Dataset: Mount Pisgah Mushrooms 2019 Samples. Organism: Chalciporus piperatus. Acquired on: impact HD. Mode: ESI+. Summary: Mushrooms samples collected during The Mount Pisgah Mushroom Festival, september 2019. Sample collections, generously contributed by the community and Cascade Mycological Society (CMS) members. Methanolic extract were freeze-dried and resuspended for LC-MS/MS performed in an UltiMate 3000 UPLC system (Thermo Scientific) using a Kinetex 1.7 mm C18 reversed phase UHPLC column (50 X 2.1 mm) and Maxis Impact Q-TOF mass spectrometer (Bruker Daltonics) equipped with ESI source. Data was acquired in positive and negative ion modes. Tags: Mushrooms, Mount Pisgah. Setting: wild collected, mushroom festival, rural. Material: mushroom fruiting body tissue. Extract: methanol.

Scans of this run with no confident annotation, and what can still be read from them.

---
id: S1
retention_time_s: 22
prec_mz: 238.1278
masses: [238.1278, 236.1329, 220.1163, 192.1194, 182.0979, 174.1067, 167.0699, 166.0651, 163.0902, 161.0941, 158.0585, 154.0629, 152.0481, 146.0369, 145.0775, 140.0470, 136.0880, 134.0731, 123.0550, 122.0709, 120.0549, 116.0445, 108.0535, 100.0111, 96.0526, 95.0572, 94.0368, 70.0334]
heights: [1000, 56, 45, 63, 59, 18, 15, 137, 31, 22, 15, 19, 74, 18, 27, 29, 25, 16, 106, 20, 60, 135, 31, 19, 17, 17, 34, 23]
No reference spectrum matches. Formula: undetermined. Losses from the precursor: H2O to 220.1163. Small ions: 122.0709 C6H8N3+, 120.0549 C6H6N3+.

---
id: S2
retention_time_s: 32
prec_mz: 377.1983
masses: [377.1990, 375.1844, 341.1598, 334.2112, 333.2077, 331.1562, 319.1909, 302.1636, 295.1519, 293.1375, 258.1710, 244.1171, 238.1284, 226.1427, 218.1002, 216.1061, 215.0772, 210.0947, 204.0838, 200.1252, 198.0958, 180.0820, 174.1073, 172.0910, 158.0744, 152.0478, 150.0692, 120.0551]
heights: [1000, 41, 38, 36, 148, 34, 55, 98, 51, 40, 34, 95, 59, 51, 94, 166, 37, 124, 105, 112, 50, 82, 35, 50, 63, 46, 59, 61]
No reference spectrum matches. Formula: undetermined. Losses from the precursor: CO2 to 333.2077, C2H6O to 331.1562. Small ions: 120.0551 C6H6N3+.

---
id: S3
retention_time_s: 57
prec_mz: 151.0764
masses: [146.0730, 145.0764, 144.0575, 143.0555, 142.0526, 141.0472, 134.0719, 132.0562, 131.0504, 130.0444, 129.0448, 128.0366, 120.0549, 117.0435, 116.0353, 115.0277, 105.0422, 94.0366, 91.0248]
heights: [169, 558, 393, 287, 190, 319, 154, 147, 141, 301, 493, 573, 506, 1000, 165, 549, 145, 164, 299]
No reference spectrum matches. Formula: undetermined.
